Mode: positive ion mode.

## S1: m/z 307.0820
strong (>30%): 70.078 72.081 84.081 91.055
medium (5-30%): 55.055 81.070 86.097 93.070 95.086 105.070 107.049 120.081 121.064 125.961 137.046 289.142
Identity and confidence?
Ion formula probably C16H11N4O3+. This spectrum alone may not be enough to confirm it. Observed at 3.6 min.

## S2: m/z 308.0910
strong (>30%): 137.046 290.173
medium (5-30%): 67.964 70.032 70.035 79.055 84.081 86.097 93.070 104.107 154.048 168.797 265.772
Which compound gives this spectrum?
Fragments with one fitting formula: 104.107 C5H14NO+, 93.070 C7H9+, 86.097 C5H12N+, 84.081 C5H10N+, 79.055 C6H7+. Possible markers: 104.107 (choline), 84.081 (lysine or pipecolate immonium). Observed at 3.6 min.

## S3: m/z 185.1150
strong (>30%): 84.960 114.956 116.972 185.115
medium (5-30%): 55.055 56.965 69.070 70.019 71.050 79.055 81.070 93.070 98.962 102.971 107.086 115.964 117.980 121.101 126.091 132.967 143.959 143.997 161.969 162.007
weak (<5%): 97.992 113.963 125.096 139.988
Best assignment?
Reads as inorganic or metal-containing ion. This scan alone may not settle the call. (p = 0.78). Observed at 3.6 min.

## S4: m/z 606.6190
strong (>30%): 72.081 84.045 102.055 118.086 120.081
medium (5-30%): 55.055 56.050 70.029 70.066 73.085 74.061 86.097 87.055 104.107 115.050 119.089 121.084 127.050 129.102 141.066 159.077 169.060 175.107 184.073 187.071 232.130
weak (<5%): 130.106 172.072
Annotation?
Fragments with one fitting formula: 120.081 C8H10N+, 118.086 C5H12NO2+, 104.107 C5H14NO+, 102.055 C4H8NO2+, 87.055 C3H7N2O+, 86.097 C5H12N+, 84.045 C4H6NO+, 74.061 C3H8NO+, 72.081 C4H10N+, 70.066 C4H8N+, 70.029 C3H4NO+, 56.050 C3H6N+, 55.055 C4H7+. Possible markers: 120.081 (phenylalanine immonium), 84.045 (glutamate or glutamine fragment). Formula candidates: C40H80NO2+ (score 0.38, explains 59%). Observed at 3.6 min.

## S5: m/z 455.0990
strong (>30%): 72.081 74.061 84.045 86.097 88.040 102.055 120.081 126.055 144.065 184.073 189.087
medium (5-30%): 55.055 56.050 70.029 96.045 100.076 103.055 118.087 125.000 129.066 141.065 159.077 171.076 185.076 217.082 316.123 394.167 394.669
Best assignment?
Fragments with one fitting formula: 118.087 C5H12NO2+, 103.055 C8H7+, 102.055 C4H8NO2+, 88.040 C3H6NO2+, 86.097 C5H12N+, 84.045 C4H6NO+, 74.061 C3H8NO+, 72.081 C4H10N+, 70.029 C3H4NO+, 56.050 C3H6N+, 55.055 C4H7+. Possible markers: 84.045 (glutamate or glutamine fragment). Observed at 3.6 min.

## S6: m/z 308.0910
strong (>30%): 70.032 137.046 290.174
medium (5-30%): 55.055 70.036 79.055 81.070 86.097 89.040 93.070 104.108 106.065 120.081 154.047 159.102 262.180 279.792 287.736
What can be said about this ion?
Fragments with one fitting formula: 104.108 C5H14NO+, 93.070 C7H9+, 86.097 C5H12N+, 81.070 C6H9+, 79.055 C6H7+, 55.055 C4H7+. Possible markers: 104.108 (choline), 86.097 (leucine or isoleucine immonium). Observed at 3.6 min.

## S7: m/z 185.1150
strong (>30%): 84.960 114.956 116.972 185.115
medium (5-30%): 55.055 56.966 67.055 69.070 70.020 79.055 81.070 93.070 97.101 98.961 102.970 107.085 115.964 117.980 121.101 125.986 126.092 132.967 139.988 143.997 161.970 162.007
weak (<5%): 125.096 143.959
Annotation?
Reads as inorganic or metal-containing ion. This scan alone may not settle the call. (p = 0.78). Observed at 3.6 min.

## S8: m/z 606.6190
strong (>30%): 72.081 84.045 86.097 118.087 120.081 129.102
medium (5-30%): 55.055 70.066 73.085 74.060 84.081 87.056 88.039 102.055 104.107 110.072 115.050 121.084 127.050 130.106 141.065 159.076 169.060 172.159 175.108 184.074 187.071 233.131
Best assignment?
Formula candidates: C40H80NO2+ (score 0.56, explains 62%). Under C40H80NO2+: fragment formulas: 120.081 C8H10N+, 118.087 C5H12NO2+, 104.107 C5H14NO+, 102.055 C4H8NO2+, 88.039 C3H6NO2+, 86.097 C5H12N+, 84.081 C5H10N+, 84.045 C4H6NO+, 74.060 C3H8NO+, 72.081 C4H10N+, 70.066 C4H8N+, 55.055 C4H7+. Observed at 3.6 min.

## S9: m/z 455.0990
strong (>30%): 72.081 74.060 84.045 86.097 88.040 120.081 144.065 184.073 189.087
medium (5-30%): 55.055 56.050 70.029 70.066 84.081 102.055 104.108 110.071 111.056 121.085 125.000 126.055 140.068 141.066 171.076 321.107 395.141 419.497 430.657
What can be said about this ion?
Fragments with one fitting formula: 111.056 C5H7N2O+, 104.108 C5H14NO+, 102.055 C4H8NO2+, 88.040 C3H6NO2+, 86.097 C5H12N+, 84.081 C5H10N+, 84.045 C4H6NO+, 74.060 C3H8NO+, 72.081 C4H10N+, 70.066 C4H8N+, 70.029 C3H4NO+, 56.050 C3H6N+, 55.055 C4H7+. Possible markers: 84.081 (lysine or pipecolate immonium), 84.045 (glutamate or glutamine fragment), 70.066 (proline immonium). Observed at 3.6 min.

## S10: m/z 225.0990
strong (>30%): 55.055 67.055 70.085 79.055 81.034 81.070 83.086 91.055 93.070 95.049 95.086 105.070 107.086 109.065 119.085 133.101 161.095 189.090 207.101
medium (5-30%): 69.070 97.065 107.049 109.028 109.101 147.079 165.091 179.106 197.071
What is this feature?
Fragments with one fitting formula: 107.086 C8H11+, 105.070 C8H9+, 95.086 C7H11+, 93.070 C7H9+, 91.055 C7H7+, 83.086 C6H11+, 81.070 C6H9+, 79.055 C6H7+, 69.070 C5H9+, 67.055 C5H7+, 55.055 C4H7+. Possible markers: 91.055 (benzyl or tropylium). Observed at 3.6 min.

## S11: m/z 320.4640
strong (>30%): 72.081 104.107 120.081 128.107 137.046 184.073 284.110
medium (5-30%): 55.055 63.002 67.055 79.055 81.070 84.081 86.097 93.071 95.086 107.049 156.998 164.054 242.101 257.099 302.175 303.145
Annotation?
Fragments with one fitting formula: 120.081 C8H10N+, 104.107 C5H14NO+, 95.086 C7H11+, 93.071 C7H9+, 86.097 C5H12N+, 84.081 C5H10N+, 81.070 C6H9+, 79.055 C6H7+, 72.081 C4H10N+, 67.055 C5H7+, 55.055 C4H7+. Possible markers: 120.081 (phenylalanine immonium), 104.107 (choline), 84.081 (lysine or pipecolate immonium). Observed at 3.7 min.

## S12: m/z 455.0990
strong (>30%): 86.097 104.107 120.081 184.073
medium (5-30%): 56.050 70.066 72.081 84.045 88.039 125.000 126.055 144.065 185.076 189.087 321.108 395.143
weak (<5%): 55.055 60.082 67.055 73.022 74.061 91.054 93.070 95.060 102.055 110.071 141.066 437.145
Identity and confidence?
Fragments with one fitting formula: 104.107 C5H14NO+, 88.039 C3H6NO2+, 86.097 C5H12N+, 84.045 C4H6NO+, 72.081 C4H10N+, 70.066 C4H8N+, 56.050 C3H6N+. Possible markers: 104.107 (choline), 84.045 (glutamate or glutamine fragment). Observed at 3.7 min.

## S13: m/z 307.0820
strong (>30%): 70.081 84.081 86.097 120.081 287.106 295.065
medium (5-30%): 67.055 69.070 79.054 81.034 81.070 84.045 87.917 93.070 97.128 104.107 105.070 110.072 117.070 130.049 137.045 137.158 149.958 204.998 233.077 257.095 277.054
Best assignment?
Fragments with one fitting formula: 105.070 C8H9+, 104.107 C5H14NO+, 93.070 C7H9+, 86.097 C5H12N+, 84.081 C5H10N+, 84.045 C4H6NO+, 81.070 C6H9+, 79.054 C6H7+, 69.070 C5H9+, 67.055 C5H7+. Possible markers: 104.107 (choline), 86.097 (leucine or isoleucine immonium), 84.081 (lysine or pipecolate immonium). Observed at 3.7 min.

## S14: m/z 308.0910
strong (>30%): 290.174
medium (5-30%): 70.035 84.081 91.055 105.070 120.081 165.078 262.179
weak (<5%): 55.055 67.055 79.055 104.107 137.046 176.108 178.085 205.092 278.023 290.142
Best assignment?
Fragments with one fitting formula: 120.081 C8H10N+, 105.070 C8H9+, 91.055 C7H7+, 84.081 C5H10N+. Observed at 3.7 min.

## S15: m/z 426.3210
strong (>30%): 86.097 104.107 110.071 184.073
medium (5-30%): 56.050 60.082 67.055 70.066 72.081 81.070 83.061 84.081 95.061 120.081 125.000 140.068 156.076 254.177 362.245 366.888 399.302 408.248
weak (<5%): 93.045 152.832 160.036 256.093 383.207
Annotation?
Fragments with one fitting formula: 104.107 C5H14NO+, 95.061 C5H7N2+, 86.097 C5H12N+, 84.081 C5H10N+, 83.061 C4H7N2+, 81.070 C6H9+, 72.081 C4H10N+, 70.066 C4H8N+, 67.055 C5H7+, 60.082 C3H10N+, 56.050 C3H6N+. Possible markers: 104.107 (choline). Observed at 3.7 min.

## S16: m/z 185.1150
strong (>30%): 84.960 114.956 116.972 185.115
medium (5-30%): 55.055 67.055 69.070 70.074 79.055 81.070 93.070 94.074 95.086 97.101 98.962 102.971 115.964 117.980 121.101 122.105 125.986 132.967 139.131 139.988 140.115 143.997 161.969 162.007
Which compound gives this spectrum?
Reads as inorganic or metal-containing ion. This scan alone may not settle the call. (p = 0.78). Observed at 3.7 min.

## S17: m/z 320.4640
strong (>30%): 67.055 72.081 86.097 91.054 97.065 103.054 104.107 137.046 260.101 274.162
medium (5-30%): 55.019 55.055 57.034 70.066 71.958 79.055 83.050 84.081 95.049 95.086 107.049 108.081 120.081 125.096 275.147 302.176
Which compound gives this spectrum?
Fragments with one fitting formula: 120.081 C8H10N+, 108.081 C7H10N+, 104.107 C5H14NO+, 95.086 C7H11+, 91.054 C7H7+, 86.097 C5H12N+, 84.081 C5H10N+, 79.055 C6H7+, 72.081 C4H10N+, 70.066 C4H8N+, 67.055 C5H7+, 57.034 C3H5O+, 55.055 C4H7+, 55.019 C3H3O+. Possible markers: 120.081 (phenylalanine immonium), 104.107 (choline), 91.054 (benzyl or tropylium). Observed at 3.7 min.

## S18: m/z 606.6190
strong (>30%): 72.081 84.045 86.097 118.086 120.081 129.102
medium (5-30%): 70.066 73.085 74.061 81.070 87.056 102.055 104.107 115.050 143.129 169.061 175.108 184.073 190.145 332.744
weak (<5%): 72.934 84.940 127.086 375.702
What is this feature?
Formula candidates: C40H80NO2+ (score 0.53, explains 64%). Under C40H80NO2+: assigned ions: 120.081 C8H10N+, 118.086 C5H12NO2+, 104.107 C5H14NO+, 102.055 C4H8NO2+, 86.097 C5H12N+, 84.045 C4H6NO+, 81.070 C6H9+, 74.061 C3H8NO+, 72.081 C4H10N+, 70.066 C4H8N+. Observed at 3.7 min.

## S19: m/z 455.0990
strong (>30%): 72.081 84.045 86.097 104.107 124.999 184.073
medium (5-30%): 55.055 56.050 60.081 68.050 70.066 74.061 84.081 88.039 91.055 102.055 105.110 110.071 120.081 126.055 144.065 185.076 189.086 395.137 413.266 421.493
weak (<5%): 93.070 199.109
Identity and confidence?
Fragments with one fitting formula: 104.107 C5H14NO+, 102.055 C4H8NO2+, 91.055 C7H7+, 88.039 C3H6NO2+, 86.097 C5H12N+, 84.081 C5H10N+, 84.045 C4H6NO+, 74.061 C3H8NO+, 72.081 C4H10N+, 70.066 C4H8N+, 68.050 C4H6N+, 60.081 C3H10N+, 56.050 C3H6N+, 55.055 C4H7+. Possible markers: 104.107 (choline), 84.045 (glutamate or glutamine fragment), 70.066 (proline immonium). Observed at 3.7 min.

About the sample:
Species: Papio
Instrument: Q Exactive
Preparation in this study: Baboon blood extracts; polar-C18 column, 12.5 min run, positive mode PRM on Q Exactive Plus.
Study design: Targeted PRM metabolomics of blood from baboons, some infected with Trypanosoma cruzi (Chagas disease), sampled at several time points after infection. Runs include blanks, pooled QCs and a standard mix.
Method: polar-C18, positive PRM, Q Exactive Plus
Material: blood
Study: Massive UTEP BB Pos PRM 04192019
Repository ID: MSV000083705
